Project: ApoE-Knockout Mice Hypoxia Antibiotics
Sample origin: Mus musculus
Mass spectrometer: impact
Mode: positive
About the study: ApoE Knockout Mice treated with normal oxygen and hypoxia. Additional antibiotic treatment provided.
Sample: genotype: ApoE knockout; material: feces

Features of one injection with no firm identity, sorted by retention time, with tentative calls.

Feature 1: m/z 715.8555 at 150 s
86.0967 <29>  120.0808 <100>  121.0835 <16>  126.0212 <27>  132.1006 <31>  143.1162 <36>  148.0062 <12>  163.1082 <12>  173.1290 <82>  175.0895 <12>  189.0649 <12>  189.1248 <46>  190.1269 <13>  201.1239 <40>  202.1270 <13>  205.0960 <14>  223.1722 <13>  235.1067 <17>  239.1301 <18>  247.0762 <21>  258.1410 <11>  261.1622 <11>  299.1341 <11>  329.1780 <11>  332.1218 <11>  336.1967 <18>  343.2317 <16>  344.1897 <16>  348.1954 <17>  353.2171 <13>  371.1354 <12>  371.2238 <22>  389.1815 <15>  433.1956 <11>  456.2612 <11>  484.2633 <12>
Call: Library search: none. Formula: undetermined. Low-mass fragments fit 120.0808 C8H10N+, 86.0967 C5H12N+. Possible markers: 120.0808 (phenylalanine immonium), 86.0967 (leucine or isoleucine immonium).

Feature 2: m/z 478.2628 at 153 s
105.0696 <16> [C8H9+]  119.0854 <16> [C9H11+]  123.0571 <23>  126.0212 <87> [C2H8NO3S+]  131.0867 <17> [C10H11+]  135.1168 <25> [C10H15+]  147.0830 <29> [C7H15OS+]  147.1189 <18> [C8H19S+]  149.0965 <25> [C10H13O+]  157.1001 <28> [C12H13+]  159.1167 <24> [C12H15+]  161.0956 <27> [C11H13O+]  161.1310 <21> [C12H17+]  163.1115 <29> [C11H15O+]  171.1169 <16> [C13H15+]  173.0961 <20> [C12H13O+]  175.1121 <38> [C12H15O+]  177.1287 <28> [C12H17O+]  185.1315 <22> [C14H17+]  189.1284 <23> [C13H17O+]  189.1669 <16> [C11H25S+]  191.1449 <15> [C10H23OS+]  199.1488 <36> [C15H19+]  208.0647 <56> [C7H14NO4S+]  211.1475 <21> [C16H19+]  217.1586 <62> [C15H21O+]  229.1603 <20>  241.1602 <15>  295.2022 <17>  335.2344 <61> [C24H31O+]  336.2386 <23>  342.1740 <22> [C17H28NO4S+]  353.2469 <100> [C24H33O2+]  354.2492 <27>  460.2481 <24> [C26H38NO4S+ loss of H2O]  478.2608 <50> [precursor]
Call: Likely formula C26H39NO5S ([M+H]+, ion C26H40NO5S+). Likely class: Steroids and steroid derivatives.
Possible structures (probability): CC(CCC(=O)NCCS(=O)(=O)O)C1CCC2C3C=CC4=CC(=O)CCC4(C)C3CCC12C as [M+H]+ (in silico): 0.17; CC(CCC(=O)NCCS(=O)(=O)O)C1CCC2C3C(O)CC4=CC(=O)CCC4(C)C3CCC12C as [M+H-H2O]+: 0.06; none of these: 0.77

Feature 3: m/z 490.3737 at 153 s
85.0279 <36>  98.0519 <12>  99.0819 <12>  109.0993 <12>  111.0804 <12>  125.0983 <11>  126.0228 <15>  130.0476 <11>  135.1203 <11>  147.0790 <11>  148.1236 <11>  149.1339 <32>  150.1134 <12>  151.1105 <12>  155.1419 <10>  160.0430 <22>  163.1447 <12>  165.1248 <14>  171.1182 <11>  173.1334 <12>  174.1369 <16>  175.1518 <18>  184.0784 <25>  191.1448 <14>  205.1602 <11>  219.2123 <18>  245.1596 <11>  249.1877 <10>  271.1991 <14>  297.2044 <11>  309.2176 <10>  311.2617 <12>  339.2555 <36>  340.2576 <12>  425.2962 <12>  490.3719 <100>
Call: Tentative composition C26H52NO7+. This scan alone may not settle the call.

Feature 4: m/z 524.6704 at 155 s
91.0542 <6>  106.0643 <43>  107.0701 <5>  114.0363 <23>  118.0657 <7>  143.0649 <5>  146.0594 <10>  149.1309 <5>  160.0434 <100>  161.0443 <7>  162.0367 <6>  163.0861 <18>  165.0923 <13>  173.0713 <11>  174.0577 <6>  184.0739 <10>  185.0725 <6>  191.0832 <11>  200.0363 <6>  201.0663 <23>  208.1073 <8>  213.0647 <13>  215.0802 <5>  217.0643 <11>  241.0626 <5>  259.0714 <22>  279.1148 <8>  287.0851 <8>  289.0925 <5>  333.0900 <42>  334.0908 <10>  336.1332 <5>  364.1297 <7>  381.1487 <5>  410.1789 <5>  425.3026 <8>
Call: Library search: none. Formula: undetermined. Low-mass fragments fit 118.0657 C8H8N+, 91.0542 C7H7+.

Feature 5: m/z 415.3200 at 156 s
95.0854 <61> [C7H11+]  109.1009 <24> [C8H13+]  114.0361 <21>  119.0856 <43> [C9H11+]  121.1005 <24> [C9H13+]  123.1164 <19> [C9H15+]  131.0824 <24>  133.1025 <29> [C10H13+]  135.1169 <37> [C10H15+]  145.1009 <64> [C11H13+]  147.1172 <44> [C11H15+]  149.1334 <24> [C11H17+]  153.0874 <25>  157.1013 <41> [C12H13+]  159.1174 <69> [C12H15+]  161.1336 <40> [C12H17+]  165.0967 <19>  171.1161 <33> [C13H15+]  173.1329 <50> [C13H17+]  175.1470 <31> [C13H19+]  183.1180 <27> [C14H15+]  185.1319 <21> [C14H17+]  187.1471 <35> [C14H19+]  213.1616 <25>  221.1535 <47> [C14H21O2+]  237.1572 <29>  252.1858 <19>  253.1959 <24> [C19H25+]  257.2281 <32> [C19H29+]  270.1999 <20>  287.2033 <36>  301.2129 <21>  395.2937 <76>  396.2939 <28>  413.3017 <100>  415.3190 <51> [precursor]
Call: Ion formula C27H43O3+; adduct and structure open. Likely class: Steroids and steroid derivatives.
Possible structures for C27H42O3 [M+H]+ (probability): delta7-Dafachronic acid, CC(CCCC(C)C1CCC2C3=CCC4CC(=O)CCC4(C)C3CCC21C)C(=O)O: 0.10; none of these: 0.90

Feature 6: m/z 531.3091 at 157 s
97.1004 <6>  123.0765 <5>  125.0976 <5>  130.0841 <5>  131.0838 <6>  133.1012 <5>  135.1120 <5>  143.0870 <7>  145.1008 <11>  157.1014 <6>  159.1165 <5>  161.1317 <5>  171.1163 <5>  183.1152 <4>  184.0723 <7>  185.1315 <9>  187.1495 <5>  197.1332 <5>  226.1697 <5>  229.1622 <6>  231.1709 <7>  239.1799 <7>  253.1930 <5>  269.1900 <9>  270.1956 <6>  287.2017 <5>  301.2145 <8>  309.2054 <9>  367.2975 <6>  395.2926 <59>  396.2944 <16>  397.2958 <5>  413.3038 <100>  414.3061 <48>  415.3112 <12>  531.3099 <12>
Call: Ion formula C27H48O8P+; adduct and structure open. This scan alone may not settle the call.

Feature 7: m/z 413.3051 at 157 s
85.0295 <15> [C4H5O2+]  93.0718 <13>  95.0863 <10> [C7H11+]  107.0838 <21>  109.1019 <23> [C8H13+]  119.0850 <14> [C9H11+]  121.1011 <13> [C9H13+]  133.1002 <22> [C10H13+]  145.1032 <36>  147.1171 <11> [C11H15+]  153.0908 <11> [C9H13O2+]  157.1018 <37> [C12H13+]  159.1167 <39> [C12H15+]  161.1334 <16> [C12H17+]  171.1173 <15> [C13H15+]  173.1335 <31> [C13H17+]  174.1373 <11>  185.1331 <15> [C14H17+]  187.1161 <11>  187.1502 <19>  197.1319 <32> [C15H17+]  199.1481 <11> [C15H19+]  211.1509 <12>  213.1662 <12>  227.1772 <11> [C17H23+]  237.1718 <12>  239.1765 <12>  252.1891 <14>  253.1918 <42>  255.1765 <10>  270.1952 <11>  283.2112 <11>  301.2171 <30> [C20H29O2+]  395.2938 <41> [C27H39O2+ loss of H2O]  396.2990 <19>  413.3058 <100> [precursor]
Call: Ion formula C27H41O3+; adduct and structure open. This scan alone may not settle the call.
Possible structures for C27H40O3 [M+H]+ (probability): Calcipotriol, C=C1C(=CC=C2CCCC3(C)C2CCC3C(C)C=CC(O)C2CC2)CC(O)CC1O: 0.24; none of these: 0.76

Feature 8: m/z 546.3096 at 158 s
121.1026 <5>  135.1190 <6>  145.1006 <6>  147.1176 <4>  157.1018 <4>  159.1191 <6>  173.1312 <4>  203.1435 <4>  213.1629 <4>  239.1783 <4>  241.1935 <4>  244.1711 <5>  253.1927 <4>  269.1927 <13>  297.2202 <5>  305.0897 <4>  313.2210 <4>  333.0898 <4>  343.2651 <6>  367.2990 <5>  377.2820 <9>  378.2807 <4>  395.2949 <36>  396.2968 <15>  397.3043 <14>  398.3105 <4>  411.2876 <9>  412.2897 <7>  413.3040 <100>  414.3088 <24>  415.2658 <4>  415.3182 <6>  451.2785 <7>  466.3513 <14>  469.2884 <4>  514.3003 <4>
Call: Tentative composition C27H48NO8S+.
